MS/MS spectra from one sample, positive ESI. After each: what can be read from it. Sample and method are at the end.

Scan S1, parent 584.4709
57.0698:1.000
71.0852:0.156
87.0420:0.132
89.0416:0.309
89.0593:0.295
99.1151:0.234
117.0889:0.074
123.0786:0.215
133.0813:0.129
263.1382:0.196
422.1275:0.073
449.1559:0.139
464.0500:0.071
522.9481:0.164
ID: Tentatively CCCCCCCCCCCCCCOCCOCCOCCOCCOCCOCCOCCOCCO or a related isomer (C30H62O9, [M+NH4]+). RT 780 s.

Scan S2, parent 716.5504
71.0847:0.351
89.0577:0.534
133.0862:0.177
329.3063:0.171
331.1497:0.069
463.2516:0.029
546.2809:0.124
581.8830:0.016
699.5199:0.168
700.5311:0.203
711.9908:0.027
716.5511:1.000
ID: Best ion formula, uncertain: C36H78NO12+. A better scan would help confirm this. RT 781 s.

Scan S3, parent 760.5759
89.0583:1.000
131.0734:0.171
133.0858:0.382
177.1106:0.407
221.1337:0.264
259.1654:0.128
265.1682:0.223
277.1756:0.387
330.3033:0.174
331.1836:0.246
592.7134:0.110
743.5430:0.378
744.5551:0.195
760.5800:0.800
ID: Ion formula C38H82NO13+; adduct and structure open. A better scan would help confirm this. RT 781 s.

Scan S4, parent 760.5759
57.0687:0.372
59.0495:0.173 = C3H7O+
71.0845:0.229 = C5H11+
73.0645:0.115 = C4H9O+
85.1017:0.352 = C6H13+
89.0581:0.433
90.0605:0.337
133.0851:1.000 = C6H13O3+
134.0865:0.234
184.0746:0.068 = C12H10NO+
553.3305:0.050
554.8192:0.030
686.0159:0.017
ID: Likely formula C38H78O13 ([M+NH4]+, ion C38H82NO13+). (p = 0.75). RT 781 s.
Candidates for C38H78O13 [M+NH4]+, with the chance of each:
CCCCCCCCCCCCCCOCCOCCOCCOCCOCCOCCOCCOCCOCCOCCOCCOCCO, p=0.30
none of these, p=0.70

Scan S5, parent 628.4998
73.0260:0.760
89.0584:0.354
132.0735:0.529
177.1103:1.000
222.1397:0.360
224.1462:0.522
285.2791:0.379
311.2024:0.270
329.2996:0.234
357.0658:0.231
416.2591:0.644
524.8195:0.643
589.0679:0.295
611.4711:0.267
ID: Best ion formula, uncertain: C32H70NO10+. A better scan would help confirm this. Some main peaks are unassigned, so the spectrum may be mixed. RT 782 s.

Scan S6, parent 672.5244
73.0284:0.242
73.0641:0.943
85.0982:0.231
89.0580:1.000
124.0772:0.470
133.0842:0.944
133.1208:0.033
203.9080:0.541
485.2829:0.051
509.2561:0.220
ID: Likely formula C34H70O11 ([M+NH4]+, ion C34H74NO11+). Some main peaks are unassigned, so the spectrum may be mixed. RT 782 s.

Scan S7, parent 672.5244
57.0692:0.360 = C4H9+
71.0853:0.854 = C5H11+
89.0599:1.000 = C4H9O2+
97.1016:0.131 = C7H13+
99.1162:0.330 = C7H15+
215.1045:0.152
341.0195:0.073
403.0708:0.050
471.1991:0.211
ID: Likely formula C34H70O11 ([M+NH4]+, ion C34H74NO11+). (p = 0.74). RT 782 s.
Candidates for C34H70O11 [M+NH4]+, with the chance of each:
CCCCCCCCCCCCCCOCCOCCOCCOCCOCCOCCOCCOCCOCCOCCO, p=0.43
CCCCCCCOCCOCCOCCOCCOCCOCCOCCOCCOCCOCCOCCCCCCC, p=0.04
CCCCCCCCCCCCCOCCOCCOCCOCCOCCOCCOCCOCCOCCOCCCO, p=0.03
none of these, p=0.50

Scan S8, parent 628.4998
55.0536:0.497 = C4H7+
57.0689:0.295 = C4H9+
85.1021:0.558
89.0599:1.000 = C4H9O2+
127.1480:0.179 = C9H19+
133.0857:0.494 = C6H13O3+
224.0814:0.286
297.0750:0.211
341.0206:0.252
371.1015:0.429
416.2518:0.226
611.4728:0.841 = C32H67O10+ loss of NH3
614.1420:0.239
628.4998:0.473 = C32H70NO10+ (precursor)
ID: Likely formula C32H66O10 ([M+NH4]+, ion C32H70NO10+). (p = 0.74). RT 783 s.
Candidates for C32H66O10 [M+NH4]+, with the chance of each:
CCCCCCCCCCCCCCOCCOCCOCCOCCOCCOCCOCCOCCOCCO, p=0.38
CCCCCCCCCCCCOCCCCOCCOCCOCCOCCOCCOCCOCCOCCO, p=0.03
none of these, p=0.59

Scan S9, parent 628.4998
57.0695:0.352 = C4H9+
69.0690:0.117 = C5H9+
71.0846:0.070 = C5H11+
73.0277:0.137 = C3H5O2+
84.0082:0.362
89.0588:1.000 = C4H9O2+
105.0694:0.101 = C8H9+
124.0832:0.153
133.0841:0.660
154.0929:0.161
165.0885:0.384
169.0212:0.079
207.0312:0.206
341.0173:0.151
ID: Best ion formula, uncertain: C32H70NO10+. (p = 0.74). RT 783 s.

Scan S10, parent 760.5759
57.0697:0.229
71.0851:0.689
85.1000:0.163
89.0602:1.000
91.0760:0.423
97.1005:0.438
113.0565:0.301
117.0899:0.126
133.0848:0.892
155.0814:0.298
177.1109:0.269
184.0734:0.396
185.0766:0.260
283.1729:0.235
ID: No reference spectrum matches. No confident formula. Fragments with one fitting formula: 97.1005 C7H13+, 91.0760 C4H11O2+, 89.0602 C4H9O2+, 71.0851 C5H11+, 57.0697 C4H9+. RT 783 s.

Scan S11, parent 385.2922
81.0303:1.000 = C3H6NaO+
89.0582:0.216
110.0693:0.237
125.0570:0.083 = C5H10NaO2+
133.0869:0.127
134.0896:0.046
146.1142:0.078
153.0859:0.065
154.0889:0.201
167.1030:0.078 = C8H16NaO2+
177.1121:0.050
230.8866:0.078
240.1662:0.044
297.2000:0.075
ID: Tentatively 3,6,9,12-Tetraoxatetracosan-1-ol, CCCCCCCCCCCCOCCOCCOCCOCCO or a related isomer (C20H42O5, [M+Na]+). (p = 0.57). RT 783 s.

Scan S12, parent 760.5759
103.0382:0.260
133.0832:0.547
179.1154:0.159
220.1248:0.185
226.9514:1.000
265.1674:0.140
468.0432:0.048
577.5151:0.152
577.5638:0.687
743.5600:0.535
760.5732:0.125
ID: Best ion formula, uncertain: C38H82NO13+. A better scan would help confirm this. RT 785 s.

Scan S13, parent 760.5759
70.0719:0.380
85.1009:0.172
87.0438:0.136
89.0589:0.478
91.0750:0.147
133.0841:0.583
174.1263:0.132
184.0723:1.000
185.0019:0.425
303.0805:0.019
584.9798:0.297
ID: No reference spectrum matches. No confident formula. Fragments with one fitting formula: 91.0750 C4H11O2+, 89.0589 C4H9O2+, 87.0438 C4H7O2+, 85.1009 C6H13+. RT 785 s.

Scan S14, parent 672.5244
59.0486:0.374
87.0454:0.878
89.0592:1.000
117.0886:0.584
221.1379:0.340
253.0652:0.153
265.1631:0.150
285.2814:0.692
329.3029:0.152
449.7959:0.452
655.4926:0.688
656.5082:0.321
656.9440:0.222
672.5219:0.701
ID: Best ion formula, uncertain: C34H74NO11+. A better scan would help confirm this. RT 785 s.

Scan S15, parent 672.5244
57.0692:0.168 = C4H9+
85.0994:0.335
86.1012:0.125
89.0590:1.000 = C4H9O2+
133.0854:0.815 = C6H13O3+
133.1220:0.033
134.0928:0.160
299.1202:0.190
ID: Best ion formula, uncertain: C34H74NO11+. (p = 0.69). RT 785 s.
Candidates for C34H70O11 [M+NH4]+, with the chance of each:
CCCCCCCCCCCCCCOCCOCCOCCOCCOCCOCCOCCOCCOCCOCCO, p=0.22
none of these, p=0.78

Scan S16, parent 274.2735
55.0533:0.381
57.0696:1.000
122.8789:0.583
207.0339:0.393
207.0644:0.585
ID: Ion formula C16H36NO2+; adduct and structure open. Some main peaks are unassigned, so the spectrum may be mixed. RT 785 s.

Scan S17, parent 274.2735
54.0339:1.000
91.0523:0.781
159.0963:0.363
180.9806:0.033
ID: Best ion formula, uncertain: C16H36NO2+. Some main peaks are unassigned, so the spectrum may be mixed. RT 786 s.

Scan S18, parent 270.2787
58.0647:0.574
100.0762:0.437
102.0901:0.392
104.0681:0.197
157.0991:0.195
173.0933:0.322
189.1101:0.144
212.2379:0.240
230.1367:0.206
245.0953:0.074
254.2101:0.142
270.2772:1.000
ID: Best ion formula, uncertain: C17H36NO+. RT 786 s.

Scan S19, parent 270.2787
57.0707:0.419 = C4H9+
58.0649:1.000 = C3H8N+
84.0816:0.272 = C5H10N+ loss of C12H26O
95.0841:0.257
97.0295:0.239
101.1144:0.625
121.0829:0.235
255.1798:0.173
ID: Best ion formula, uncertain: C17H36NO+. (p = 0.65). RT 786 s.

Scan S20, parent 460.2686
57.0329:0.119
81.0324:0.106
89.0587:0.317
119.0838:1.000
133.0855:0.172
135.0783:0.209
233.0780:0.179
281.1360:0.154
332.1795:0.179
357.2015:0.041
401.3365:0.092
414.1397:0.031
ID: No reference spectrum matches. No confident formula. Fragments with one fitting formula: 89.0587 C4H9O2+, 57.0329 C3H5O+. RT 786 s.

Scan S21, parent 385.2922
81.0301:1.000 = C3H6NaO+
87.0423:0.117
89.0573:0.264
110.0669:0.141
133.0848:0.192
146.1050:0.068
181.1225:0.075 = C11H17O2+
207.1213:0.104 = C9H19O5+ loss of C11H23Na
289.1040:0.234
289.1381:0.014
303.2125:0.109
318.8703:0.056
ID: Likely 3,6,9,12-Tetraoxatetracosan-1-ol, CCCCCCCCCCCCOCCOCCOCCOCCO or a close isomer (C20H42O5, [M+Na]+). (p = 0.83). RT 787 s.

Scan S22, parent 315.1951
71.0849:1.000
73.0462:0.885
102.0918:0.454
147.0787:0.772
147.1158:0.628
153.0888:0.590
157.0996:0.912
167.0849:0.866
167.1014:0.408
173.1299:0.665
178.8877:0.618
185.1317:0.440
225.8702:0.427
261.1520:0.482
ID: Best ion formula, uncertain: C20H27O3+. Some main peaks are unassigned, so the spectrum may be mixed. RT 787 s.

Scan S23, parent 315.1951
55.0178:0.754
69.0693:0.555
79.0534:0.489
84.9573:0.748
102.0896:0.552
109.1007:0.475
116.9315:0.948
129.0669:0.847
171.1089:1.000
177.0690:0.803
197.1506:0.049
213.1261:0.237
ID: Best ion formula, uncertain: C20H27O3+. Some main peaks are unassigned, so the spectrum may be mixed. RT 787 s.

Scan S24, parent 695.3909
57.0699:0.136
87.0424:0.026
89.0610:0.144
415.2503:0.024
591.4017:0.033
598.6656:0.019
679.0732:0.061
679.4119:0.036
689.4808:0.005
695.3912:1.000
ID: Best ion formula, uncertain: C39H60KO8+. Another ion of the same compound would help confirm this. RT 788 s.

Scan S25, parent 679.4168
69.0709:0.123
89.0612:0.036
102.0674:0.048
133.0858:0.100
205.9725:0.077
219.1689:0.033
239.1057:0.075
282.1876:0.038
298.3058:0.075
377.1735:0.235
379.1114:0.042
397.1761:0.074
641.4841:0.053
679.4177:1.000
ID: Ion formula C39H60NaO8+; adduct and structure open. Another ion of the same compound would help confirm this. RT 788 s.

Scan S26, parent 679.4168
57.0696:0.144 = C4H9+
59.0487:0.879 = C3H7O+
81.0697:0.581 = C6H9+
87.0456:0.310
152.0597:1.000
152.1096:0.039
198.1263:0.178
269.7324:0.228
312.9526:0.515
388.9644:0.287
630.0676:0.097
679.4250:0.413 = C39H60NaO8+ (precursor)
ID: Tentatively CC(C)(C)c1cc(CCC(=O)OCC(CO)(CO)COC(=O)CCc2cc(C(C)(C)C)c(O)c(C(C)(C)C)c2)cc(C(C)(C)C)c1O (C39H60O8, [M+Na]+). Likely class: Benzene and substituted derivatives. Another ion of the same compound would help confirm this. (p = 0.66). RT 788 s.

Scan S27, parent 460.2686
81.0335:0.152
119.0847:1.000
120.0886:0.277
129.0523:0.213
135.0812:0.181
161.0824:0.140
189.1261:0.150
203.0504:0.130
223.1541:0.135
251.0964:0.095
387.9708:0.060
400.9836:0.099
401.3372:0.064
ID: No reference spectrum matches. No confident formula. Fragments with one fitting formula: 135.0812 C9H11O+, 119.0847 C9H11+. RT 789 s.

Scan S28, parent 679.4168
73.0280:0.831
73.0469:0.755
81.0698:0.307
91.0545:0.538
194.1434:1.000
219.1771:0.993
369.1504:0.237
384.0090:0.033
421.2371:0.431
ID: Best ion formula, uncertain: C39H60NaO8+. Another ion of the same compound would help confirm this. RT 790 s.

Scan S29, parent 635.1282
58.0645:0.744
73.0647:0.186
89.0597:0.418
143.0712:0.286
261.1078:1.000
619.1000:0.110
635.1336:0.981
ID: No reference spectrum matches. No confident formula. Fragments with one fitting formula: 89.0597 C4H9O2+, 58.0645 C3H8N+. RT 790 s.

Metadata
Mass spectrometer: 6545 Q-TOF LC/MS
Study design: Prefractions and HPLC fractions from four Tolypocladium fungal species were analysed by LC-MS and molecular networking to find peptaibols and related peptides such as tolypocladamide. The runs include methanol blanks and successive fractionation steps of T. inflatum.
Run type: blank
Title: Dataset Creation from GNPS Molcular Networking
